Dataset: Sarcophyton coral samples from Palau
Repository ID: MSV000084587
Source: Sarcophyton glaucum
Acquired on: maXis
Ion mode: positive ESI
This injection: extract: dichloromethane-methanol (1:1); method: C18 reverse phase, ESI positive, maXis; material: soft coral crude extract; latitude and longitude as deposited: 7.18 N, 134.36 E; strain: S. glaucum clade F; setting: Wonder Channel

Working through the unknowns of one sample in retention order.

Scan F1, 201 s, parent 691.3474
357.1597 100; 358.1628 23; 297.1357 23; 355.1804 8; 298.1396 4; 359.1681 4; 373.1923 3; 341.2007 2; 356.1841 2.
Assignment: Ranked ion formulas (unconfirmed): C39H48N4NaO6+ (100% of fragment height). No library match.

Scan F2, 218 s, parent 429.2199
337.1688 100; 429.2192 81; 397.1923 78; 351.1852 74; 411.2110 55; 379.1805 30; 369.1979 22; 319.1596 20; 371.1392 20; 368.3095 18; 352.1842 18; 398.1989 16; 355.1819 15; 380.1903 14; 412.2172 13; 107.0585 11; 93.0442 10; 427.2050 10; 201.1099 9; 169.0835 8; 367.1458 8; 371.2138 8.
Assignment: Mass differences fit CH4O to 397.1923, C2H4O2 to 369.1979. Fragments with one fitting formula: 93.0442 C5H5N2+. No confident formula. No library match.

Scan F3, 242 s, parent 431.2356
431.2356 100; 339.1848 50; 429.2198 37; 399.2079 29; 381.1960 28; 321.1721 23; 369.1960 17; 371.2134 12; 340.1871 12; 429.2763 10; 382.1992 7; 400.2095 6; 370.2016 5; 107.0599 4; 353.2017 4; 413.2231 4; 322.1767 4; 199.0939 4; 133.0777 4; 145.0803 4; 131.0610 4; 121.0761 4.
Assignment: Mass differences fit CH4O to 399.2079, C2H4O2 to 371.2134. Fragments with one fitting formula: 121.0761 C7H9N2+, 107.0599 C6H7N2+. No confident formula. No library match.

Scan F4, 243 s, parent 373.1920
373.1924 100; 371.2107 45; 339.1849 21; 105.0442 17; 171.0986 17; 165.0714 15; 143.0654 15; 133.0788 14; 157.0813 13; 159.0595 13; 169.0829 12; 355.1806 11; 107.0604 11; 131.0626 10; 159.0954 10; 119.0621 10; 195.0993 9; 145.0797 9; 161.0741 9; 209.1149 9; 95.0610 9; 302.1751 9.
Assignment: Mass differences fit H2O to 355.1806. Fragments with one fitting formula: 107.0604 C6H7N2+, 105.0442 C6H5N2+. No confident formula. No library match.

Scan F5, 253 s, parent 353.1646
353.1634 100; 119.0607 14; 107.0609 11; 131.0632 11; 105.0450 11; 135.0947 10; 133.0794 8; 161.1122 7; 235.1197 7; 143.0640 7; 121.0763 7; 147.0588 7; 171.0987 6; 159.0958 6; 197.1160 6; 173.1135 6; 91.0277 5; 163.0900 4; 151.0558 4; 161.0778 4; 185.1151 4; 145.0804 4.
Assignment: Fragments with one fitting formula: 121.0763 C7H9N2+, 119.0607 C7H7N2+, 107.0609 C6H7N2+, 105.0450 C6H5N2+. Ranked ion formulas (unconfirmed): C16H25N4O3S+ (65% of fragment height). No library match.

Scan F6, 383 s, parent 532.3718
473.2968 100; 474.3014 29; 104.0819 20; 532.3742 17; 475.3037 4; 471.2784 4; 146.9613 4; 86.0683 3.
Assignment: Mass differences fit C3H9N to 473.2968. Fragments with one fitting formula: 104.0819 C3H10N3O+. No confident formula. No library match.

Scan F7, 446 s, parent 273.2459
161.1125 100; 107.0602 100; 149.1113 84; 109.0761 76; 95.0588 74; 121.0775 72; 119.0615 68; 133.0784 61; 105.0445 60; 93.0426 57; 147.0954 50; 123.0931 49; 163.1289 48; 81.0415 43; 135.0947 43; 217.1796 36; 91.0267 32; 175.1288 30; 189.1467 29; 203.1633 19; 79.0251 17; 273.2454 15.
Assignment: No confident formula. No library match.

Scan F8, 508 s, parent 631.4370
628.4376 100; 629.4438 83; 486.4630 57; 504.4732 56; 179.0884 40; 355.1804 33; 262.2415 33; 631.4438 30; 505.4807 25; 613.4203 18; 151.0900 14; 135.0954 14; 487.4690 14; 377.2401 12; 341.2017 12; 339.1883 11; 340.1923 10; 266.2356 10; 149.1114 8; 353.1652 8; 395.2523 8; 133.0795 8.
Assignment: No confident formula. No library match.

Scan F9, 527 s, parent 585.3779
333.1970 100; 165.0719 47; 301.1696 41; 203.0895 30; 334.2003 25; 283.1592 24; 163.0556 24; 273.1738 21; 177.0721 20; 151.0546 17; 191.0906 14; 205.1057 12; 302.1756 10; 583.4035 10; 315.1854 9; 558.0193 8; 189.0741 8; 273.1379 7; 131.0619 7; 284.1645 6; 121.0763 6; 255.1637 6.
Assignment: Fragments with one fitting formula: 151.0546 C12H7+, 121.0763 C7H9N2+. No confident formula. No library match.

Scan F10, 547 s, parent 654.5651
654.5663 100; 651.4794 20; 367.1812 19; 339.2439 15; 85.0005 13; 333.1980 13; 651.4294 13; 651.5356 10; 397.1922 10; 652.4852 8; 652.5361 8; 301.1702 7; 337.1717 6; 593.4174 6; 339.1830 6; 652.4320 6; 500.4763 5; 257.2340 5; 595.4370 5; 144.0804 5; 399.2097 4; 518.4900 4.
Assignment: Fragments with one fitting formula: 144.0804 C10H10N+. No confident formula. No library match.

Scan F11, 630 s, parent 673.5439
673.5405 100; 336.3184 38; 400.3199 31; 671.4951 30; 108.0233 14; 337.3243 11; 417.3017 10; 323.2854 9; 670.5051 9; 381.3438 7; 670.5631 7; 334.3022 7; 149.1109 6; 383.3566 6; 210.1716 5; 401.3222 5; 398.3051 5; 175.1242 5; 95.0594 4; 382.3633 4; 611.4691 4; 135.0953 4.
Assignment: Ion formula probably C42H73O6+. This scan alone may not settle the call.

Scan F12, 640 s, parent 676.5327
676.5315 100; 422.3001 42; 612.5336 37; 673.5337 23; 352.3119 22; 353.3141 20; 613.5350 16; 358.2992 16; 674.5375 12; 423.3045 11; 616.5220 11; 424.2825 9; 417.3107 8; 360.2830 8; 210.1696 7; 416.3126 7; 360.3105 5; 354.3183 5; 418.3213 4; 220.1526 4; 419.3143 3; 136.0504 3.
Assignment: No confident formula. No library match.

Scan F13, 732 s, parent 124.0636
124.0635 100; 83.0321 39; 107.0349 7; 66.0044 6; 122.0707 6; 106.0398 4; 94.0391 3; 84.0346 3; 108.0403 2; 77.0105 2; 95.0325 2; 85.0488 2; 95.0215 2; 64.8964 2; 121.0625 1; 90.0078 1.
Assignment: No confident formula. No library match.
